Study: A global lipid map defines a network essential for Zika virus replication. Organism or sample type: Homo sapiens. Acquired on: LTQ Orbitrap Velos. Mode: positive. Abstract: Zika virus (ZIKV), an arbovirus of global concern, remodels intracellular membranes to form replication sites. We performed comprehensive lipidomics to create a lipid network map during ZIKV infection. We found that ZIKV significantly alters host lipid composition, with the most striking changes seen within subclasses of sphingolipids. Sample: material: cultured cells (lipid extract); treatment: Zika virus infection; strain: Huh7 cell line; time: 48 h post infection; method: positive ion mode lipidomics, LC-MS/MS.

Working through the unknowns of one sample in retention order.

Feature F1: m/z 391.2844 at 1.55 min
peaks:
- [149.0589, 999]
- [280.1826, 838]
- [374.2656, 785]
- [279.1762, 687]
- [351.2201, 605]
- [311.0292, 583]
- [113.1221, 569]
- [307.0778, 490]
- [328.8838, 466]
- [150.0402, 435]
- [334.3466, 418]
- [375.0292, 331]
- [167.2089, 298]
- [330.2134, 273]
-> No annotation.

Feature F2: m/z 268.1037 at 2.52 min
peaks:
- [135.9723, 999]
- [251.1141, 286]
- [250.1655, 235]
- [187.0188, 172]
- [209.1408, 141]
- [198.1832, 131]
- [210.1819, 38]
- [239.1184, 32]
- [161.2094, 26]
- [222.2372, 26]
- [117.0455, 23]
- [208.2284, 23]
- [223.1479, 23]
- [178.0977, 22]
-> Ion formula probably C10H14N5O4+. This scan alone may not settle the call. Some main peaks are unassigned, so the spectrum may be mixed.

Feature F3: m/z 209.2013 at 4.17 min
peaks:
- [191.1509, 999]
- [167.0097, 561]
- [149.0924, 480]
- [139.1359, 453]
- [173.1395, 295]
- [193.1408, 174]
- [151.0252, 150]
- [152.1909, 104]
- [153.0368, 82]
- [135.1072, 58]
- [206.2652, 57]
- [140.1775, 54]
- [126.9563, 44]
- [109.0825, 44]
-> Unknown.

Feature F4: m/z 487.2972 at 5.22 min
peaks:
- [375.1718, 999, "C21H28O4P+"]
- [319.1094, 166, "C17H20O4P+"]
- [431.2345, 150, "C25H36O4P+"]
- [263.0467, 11]
-> [M+H]+ of C29H43O4P; best candidate, uncertain: CC(C)(C)c1cc2c(c(C(C)(C)C)c1)OP(=O)(O)Oc1c(cc(C(C)(C)C)cc1C(C)(C)C)C2. Class: Organic phosphoric acids and derivatives.
Structure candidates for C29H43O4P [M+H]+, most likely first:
  CC(C)(C)c1cc2c(c(C(C)(C)C)c1)OP(=O)(O)Oc1c(cc(C(C)(C)C)cc1C(C)(C)C)C2 (53%)
  CC(C)(C)c1ccc2c(C(C)(C)C)c1Cc1c(C(C)(C)C)ccc(c1C(C)(C)C)OP(=O)(O)O2 (4%)
  COP1(=O)Oc2c(cc(C(C)(C)C)cc2C(C)(C)C)-c2cc(C(C)(C)C)cc(C(C)(C)C)c2O1 (4%)
  CC(C)(C)c1cc2c(c(C(C)(C)C)c1)Cc1c(cc(C(C)(C)C)cc1C(C)(C)C)OP(=O)(O)O2 (4%)
  something else (35%)

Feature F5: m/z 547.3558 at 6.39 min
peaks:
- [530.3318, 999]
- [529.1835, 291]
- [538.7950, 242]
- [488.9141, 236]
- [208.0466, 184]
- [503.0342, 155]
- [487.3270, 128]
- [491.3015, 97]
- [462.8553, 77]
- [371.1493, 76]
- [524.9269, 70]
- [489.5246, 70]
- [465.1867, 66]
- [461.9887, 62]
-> Neutral losses: NH3 to 530.3318. Ranked ion formulas (unconfirmed): C27H51N2O9+ (score 0.26, explains 20%).

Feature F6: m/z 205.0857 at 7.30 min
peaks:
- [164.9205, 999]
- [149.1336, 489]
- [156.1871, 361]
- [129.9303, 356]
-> Ion formula probably C12H13O3+.

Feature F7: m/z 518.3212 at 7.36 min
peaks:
- [146.9819, 999, "C2H5NaO4P+"]
- [459.2485, 940, "C21H41NaO7P+"]
- [313.2739, 662, "C19H37O3+"]
- [104.1068, 39]
- [335.2553, 34]
- [128.9534, 21]
- [239.2379, 15]
- [257.2476, 12]
-> Tentatively the lipid LPC 16:0 (C24H50NO7P, [M+Na]+).

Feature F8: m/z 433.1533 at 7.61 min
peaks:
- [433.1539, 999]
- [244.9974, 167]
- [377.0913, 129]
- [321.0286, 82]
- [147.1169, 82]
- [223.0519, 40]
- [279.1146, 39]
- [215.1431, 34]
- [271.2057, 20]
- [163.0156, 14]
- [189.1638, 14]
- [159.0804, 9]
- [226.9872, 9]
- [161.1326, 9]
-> Neutral losses: C4H8 to 377.0913. By mass alone: 161.1326 C12H17+, 147.1169 C11H15+. Ranked ion formulas (unconfirmed): C24H27NaO4P+ (score 0.23, explains 100%).

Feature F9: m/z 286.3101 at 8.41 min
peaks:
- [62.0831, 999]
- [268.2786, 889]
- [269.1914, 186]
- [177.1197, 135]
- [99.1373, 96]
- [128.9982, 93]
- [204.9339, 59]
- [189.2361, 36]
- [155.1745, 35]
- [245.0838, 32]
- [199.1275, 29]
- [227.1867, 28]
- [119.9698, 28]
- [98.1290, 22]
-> Ion formula probably C18H40NO+. Some main peaks are unassigned, so the spectrum may be mixed.

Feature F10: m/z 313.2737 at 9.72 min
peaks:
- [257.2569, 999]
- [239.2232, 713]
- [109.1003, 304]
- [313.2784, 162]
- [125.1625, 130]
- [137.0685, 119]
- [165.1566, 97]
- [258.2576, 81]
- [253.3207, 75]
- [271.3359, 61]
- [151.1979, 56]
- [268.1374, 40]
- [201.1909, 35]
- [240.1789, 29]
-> Ion formula probably C19H37O3+. This scan alone may not settle the call. Some main peaks are unassigned, so the spectrum may be mixed.

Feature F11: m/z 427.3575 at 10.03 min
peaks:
- [427.3570, 999, "C29H47O2+ (precursor)"]
- [409.3464, 696, "C29H45O+"]
- [343.1320, 186]
- [128.9534, 141]
- [127.1113, 99, "C8H15O+"]
- [187.1493, 82]
- [111.0440, 67, "C6H7O2+"]
- [135.1170, 61, "C10H15+"]
- [287.2363, 52, "C20H31O+"]
- [173.1318, 47, "C13H17+"]
- [175.1490, 46, "C13H19+"]
- [341.2849, 44, "C24H37O+"]
- [189.1627, 43]
- [144.0661, 41]
-> Ion formula probably C29H47O2+.

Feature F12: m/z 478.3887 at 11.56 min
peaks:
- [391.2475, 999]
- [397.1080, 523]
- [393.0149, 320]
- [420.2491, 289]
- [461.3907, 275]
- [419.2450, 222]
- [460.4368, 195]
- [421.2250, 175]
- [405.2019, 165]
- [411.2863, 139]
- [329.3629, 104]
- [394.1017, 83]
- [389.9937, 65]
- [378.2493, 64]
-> Ion formula probably C29H52NO4+. Some main peaks are unassigned, so the spectrum may be mixed.

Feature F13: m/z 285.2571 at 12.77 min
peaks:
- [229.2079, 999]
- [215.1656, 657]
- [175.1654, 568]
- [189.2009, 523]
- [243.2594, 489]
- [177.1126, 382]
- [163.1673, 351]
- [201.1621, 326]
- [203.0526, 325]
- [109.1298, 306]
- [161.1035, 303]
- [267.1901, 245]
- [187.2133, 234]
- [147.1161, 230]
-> The ion is C21H33+. This scan alone may not settle the call. Some main peaks are unassigned, so the spectrum may be mixed.

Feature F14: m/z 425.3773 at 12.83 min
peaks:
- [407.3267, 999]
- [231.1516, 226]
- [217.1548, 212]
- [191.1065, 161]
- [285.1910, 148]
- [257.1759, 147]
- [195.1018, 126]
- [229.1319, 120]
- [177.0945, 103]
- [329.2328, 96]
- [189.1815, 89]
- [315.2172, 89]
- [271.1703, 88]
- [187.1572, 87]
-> Ion formula probably C30H49O+. This scan alone may not settle the call. Some main peaks are unassigned, so the spectrum may be mixed.

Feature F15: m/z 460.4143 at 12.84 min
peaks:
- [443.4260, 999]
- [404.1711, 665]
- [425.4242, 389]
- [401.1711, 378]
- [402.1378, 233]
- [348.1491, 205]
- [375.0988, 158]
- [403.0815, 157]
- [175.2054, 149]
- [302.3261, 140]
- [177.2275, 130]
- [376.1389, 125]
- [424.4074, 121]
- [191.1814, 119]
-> Ion formula probably C30H54NO2+. Some main peaks are unassigned, so the spectrum may be mixed.

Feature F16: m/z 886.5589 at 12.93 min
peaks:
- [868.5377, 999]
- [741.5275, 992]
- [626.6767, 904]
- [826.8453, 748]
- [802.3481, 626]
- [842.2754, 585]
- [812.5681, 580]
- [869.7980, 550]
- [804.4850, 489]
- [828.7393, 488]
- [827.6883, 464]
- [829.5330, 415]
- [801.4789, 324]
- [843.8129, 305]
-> Ion formula probably C50H81NO10P+. This ion alone may not settle the call.

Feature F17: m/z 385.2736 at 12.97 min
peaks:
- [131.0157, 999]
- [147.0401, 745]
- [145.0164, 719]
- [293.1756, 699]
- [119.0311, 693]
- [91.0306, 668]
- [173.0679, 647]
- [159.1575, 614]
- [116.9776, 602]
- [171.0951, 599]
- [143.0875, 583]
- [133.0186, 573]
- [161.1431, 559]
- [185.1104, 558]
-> The ion is C25H37O3+. This scan alone may not settle the call. Some main peaks are unassigned, so the spectrum may be mixed.

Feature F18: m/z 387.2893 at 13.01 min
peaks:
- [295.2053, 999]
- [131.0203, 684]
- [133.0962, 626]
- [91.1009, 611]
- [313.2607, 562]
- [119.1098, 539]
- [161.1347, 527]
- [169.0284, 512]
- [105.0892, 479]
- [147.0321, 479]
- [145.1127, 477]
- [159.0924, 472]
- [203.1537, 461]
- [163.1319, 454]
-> The ion is C25H39O3+. This scan alone may not settle the call. Some main peaks are unassigned, so the spectrum may be mixed.

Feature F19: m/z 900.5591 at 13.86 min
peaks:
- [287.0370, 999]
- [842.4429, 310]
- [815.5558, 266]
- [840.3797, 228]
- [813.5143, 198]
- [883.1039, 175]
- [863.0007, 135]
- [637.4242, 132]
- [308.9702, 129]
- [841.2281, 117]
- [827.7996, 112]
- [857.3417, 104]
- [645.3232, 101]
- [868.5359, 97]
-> The ion is C47H83NO13P+. This ion alone may not settle the call.

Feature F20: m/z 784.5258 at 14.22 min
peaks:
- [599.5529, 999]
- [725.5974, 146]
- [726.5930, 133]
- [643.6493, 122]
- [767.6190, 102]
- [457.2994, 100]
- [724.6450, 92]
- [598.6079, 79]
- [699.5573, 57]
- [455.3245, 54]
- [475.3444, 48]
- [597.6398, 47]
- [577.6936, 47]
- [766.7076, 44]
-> Ion formula probably C48H70N3O6+. This ion alone may not settle the call. Some main peaks are unassigned, so the spectrum may be mixed.

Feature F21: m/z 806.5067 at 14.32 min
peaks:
- [588.3786, 999]
- [370.1824, 548]
- [589.3728, 167, "C35H52NNaO5+•"]
- [241.1678, 93, "C14H22N2Na+"]
- [371.1829, 58]
- [219.2334, 11]
-> C48H69N3NaO6+; most likely C48H69N3O6 as [M+Na]+. No structure assigned. This scan alone may not settle the call.
Structure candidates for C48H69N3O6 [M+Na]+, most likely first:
  Irganox 3114, CC(C)(C)c1cc(Cn2c(=O)n(Cc3cc(C(C)(C)C)c(O)c(C(C)(C)C)c3)c(=O)n(Cc3cc(C(C)(C)C)c(O)c(C(C)(C)C)c3)c2=O)cc(C(C)(C)C)c1O (30%)
  something else (70%)

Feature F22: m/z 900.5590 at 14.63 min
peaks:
- [755.4360, 999, "C39H66NO11P+•"]
- [813.4891, 235, "C43H74O12P+"]
- [818.5149, 224, "C42H77NO12P+"]
- [840.4565, 210]
- [842.5434, 164]
- [882.5898, 102]
- [623.4961, 94]
- [756.6188, 92]
- [640.4996, 87]
- [814.7443, 86]
- [588.1370, 82]
- [841.4330, 76]
- [622.4962, 62]
- [587.3008, 60]
-> Ion formula probably C47H83NO13P+.

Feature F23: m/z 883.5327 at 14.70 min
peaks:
- [283.0189, 999]
- [623.5015, 433]
- [367.2616, 394]
- [313.2739, 377, "C19H37O3+"]
- [284.0224, 314]
- [311.2365, 259, "C22H31O+"]
- [285.0234, 189]
- [293.2261, 130, "C22H29+"]
- [601.5085, 128]
- [641.5091, 63]
- [269.2261, 63, "C20H29+"]
- [600.5126, 49]
- [385.2746, 45, "C25H37O3+"]
- [213.1638, 42, "C16H21+"]
-> The ion is C47H80O13P+. Class: Glycerophospholipids.

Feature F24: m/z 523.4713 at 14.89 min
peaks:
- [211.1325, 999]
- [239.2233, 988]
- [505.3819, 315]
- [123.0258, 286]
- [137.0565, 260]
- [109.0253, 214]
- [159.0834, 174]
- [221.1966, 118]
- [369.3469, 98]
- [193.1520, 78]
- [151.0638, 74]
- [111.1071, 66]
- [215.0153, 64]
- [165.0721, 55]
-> The ion is C33H63O4+. This scan alone may not settle the call.

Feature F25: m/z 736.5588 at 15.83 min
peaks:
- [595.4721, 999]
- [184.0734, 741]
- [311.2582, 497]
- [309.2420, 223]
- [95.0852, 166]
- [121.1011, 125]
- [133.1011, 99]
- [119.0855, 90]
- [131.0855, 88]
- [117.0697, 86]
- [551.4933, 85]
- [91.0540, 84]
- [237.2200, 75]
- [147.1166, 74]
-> By mass alone: 147.1166 C11H15+, 133.1011 C10H13+, 131.0855 C10H11+, 121.1011 C9H13+, 119.0855 C9H11+, 117.0697 C9H9+, 95.0852 C7H11+, 91.0540 C7H7+.

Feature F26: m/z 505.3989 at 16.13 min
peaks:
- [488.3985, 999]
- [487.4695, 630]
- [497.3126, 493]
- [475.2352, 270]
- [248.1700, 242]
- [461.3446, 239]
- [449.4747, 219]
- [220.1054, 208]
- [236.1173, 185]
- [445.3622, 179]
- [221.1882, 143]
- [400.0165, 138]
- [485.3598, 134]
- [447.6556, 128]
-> Ion formula probably C30H53N2O4+. Some main peaks are unassigned, so the spectrum may be mixed.

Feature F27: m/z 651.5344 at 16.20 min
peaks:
- [339.2886, 999, "C21H39O3+"]
- [184.0459, 406]
- [369.2588, 210]
- [265.1929, 201]
- [295.2422, 144, "C22H31+"]
- [185.0812, 135, "C9H13O4+"]
- [363.2915, 130]
- [203.1658, 106]
- [171.1293, 98]
- [365.2893, 86]
- [313.2382, 86, "C18H33O4+"]
- [255.2401, 84]
- [215.1580, 75]
- [183.1225, 74]
-> Ion formula probably C43H71O4+.

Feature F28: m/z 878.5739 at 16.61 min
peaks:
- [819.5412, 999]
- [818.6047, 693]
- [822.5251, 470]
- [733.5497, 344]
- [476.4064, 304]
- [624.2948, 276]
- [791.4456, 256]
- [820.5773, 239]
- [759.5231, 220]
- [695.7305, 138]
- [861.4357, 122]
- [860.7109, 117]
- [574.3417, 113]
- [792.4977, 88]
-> Ion formula probably C45H85NO13P+.

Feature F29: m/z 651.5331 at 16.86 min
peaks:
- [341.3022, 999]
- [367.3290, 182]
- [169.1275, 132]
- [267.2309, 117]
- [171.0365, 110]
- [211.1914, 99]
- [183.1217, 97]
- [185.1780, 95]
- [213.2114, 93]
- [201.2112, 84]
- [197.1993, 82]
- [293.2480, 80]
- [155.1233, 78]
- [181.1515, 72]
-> The ion is C43H71O4+. This scan alone may not settle the call.
